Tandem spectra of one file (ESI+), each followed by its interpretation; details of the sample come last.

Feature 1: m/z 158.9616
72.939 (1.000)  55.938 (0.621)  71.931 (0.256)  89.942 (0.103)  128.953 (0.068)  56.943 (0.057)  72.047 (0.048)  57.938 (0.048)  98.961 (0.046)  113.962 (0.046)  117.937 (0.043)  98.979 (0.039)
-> Reads as inorganic or metal-containing ion. Retention 29.6 min.

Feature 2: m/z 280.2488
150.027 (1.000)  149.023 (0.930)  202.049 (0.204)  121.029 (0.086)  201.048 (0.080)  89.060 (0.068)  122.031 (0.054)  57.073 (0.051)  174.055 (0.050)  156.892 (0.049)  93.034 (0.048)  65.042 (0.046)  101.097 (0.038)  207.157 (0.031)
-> Ion formula probably C14H34NO4+. Much of the strong signal is not assigned to this ion. Retention 27.5 min.

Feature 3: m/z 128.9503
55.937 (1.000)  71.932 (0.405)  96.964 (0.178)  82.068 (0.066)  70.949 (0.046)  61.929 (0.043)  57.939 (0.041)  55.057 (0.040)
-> Reads as inorganic or metal-containing ion. Retention 29.6 min.

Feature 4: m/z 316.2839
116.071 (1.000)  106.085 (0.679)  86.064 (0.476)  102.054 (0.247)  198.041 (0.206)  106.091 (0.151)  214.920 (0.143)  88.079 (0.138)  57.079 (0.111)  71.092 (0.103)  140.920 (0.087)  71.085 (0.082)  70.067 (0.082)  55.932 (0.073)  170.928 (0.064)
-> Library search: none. No confident formula. Fragments with one fitting formula: 116.071 C5H10NO2+, 102.054 C4H8NO2+, 71.085 C5H11+. Retention 28.8 min.

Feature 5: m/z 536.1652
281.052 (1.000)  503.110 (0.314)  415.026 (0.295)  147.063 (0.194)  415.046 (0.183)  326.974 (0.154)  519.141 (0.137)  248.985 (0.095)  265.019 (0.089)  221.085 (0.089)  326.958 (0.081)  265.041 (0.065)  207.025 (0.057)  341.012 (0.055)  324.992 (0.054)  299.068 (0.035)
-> Reads as siloxane background ion. Retention 29.6 min.

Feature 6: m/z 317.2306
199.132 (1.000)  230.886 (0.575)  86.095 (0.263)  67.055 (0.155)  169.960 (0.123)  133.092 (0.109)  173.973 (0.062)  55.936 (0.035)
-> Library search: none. No confident formula. Fragments with one fitting formula: 86.095 C5H12N+, 67.055 C5H7+. Possible markers: 86.095 (leucine or isoleucine immonium). Retention 28.4 min.

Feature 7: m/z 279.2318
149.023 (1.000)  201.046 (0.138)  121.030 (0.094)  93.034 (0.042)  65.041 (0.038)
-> Ion formula probably C18H31O2+. Possibly formed in the source. Much of the strong signal is not assigned to this ion. Retention 27.6 min.

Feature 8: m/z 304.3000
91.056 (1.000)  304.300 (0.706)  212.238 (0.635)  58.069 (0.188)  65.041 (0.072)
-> The ion is C21H38N+. A better scan would help confirm this. Retention 29.5 min.

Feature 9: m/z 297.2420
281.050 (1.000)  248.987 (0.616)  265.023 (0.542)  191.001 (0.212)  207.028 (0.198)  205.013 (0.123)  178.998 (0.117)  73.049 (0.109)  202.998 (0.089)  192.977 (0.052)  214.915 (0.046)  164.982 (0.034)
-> Reads as siloxane background ion. Retention 28.5 min.

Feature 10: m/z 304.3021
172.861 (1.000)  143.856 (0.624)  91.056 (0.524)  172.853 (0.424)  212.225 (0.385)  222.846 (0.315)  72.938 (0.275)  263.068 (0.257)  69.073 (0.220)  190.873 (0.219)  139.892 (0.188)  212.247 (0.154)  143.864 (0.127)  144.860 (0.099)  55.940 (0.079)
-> The ion is C21H38N+. A better scan would help confirm this. Much of the strong signal is not assigned to this ion. Retention 29.3 min.

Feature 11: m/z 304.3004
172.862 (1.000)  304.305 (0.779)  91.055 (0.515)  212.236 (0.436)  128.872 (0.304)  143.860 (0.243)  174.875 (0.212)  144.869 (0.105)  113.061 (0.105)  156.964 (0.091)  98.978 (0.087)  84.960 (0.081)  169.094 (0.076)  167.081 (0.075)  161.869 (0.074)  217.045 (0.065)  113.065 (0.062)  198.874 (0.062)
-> Ion formula probably C21H38N+. Retention 29.3 min.

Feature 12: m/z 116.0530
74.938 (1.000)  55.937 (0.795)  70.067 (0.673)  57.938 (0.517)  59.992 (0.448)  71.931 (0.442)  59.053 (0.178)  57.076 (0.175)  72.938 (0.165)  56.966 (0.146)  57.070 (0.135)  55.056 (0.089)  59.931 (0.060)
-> Ion formula probably C5H10NS+. This spectrum alone may not be enough to confirm it. Much of the strong signal is not assigned to this ion. Retention 29.3 min.

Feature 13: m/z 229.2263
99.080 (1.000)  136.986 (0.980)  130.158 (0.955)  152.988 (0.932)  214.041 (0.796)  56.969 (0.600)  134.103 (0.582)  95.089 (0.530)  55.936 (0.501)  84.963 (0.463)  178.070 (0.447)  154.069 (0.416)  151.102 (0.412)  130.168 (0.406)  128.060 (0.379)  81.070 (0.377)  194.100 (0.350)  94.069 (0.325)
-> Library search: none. No confident formula. Fragments with one fitting formula: 130.158 C8H20N+. Retention 28.1 min.

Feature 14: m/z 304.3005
304.300 (1.000) [precursor]  91.055 (0.828) [C7H7+]  212.237 (0.684) [C14H30N+ loss of C7H8]  58.068 (0.164)  65.041 (0.056)
-> [M]+ of C21H38N; a weak lead is Benzododecinium, CCCCCCCCCCCC[N+](C)(C)Cc1ccccc1 or something close to it. Retention 29.5 min.
Possible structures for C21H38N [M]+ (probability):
  Benzododecinium, CCCCCCCCCCCC[N+](C)(C)Cc1ccccc1: 56%
  other: 44%

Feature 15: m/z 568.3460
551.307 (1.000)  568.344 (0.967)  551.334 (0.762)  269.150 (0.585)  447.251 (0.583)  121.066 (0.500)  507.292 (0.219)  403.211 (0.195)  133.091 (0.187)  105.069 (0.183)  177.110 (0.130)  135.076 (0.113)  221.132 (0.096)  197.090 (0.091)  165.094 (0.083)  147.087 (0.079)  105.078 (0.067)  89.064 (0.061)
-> Ion formula probably C30H50NO9+. This spectrum alone may not be enough to confirm it. Retention 27.6 min.

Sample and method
Source given for the study: vinegar
Instrument: Agilent 5977B,  TripleTOF5600
Material: commercial vinegar
Title: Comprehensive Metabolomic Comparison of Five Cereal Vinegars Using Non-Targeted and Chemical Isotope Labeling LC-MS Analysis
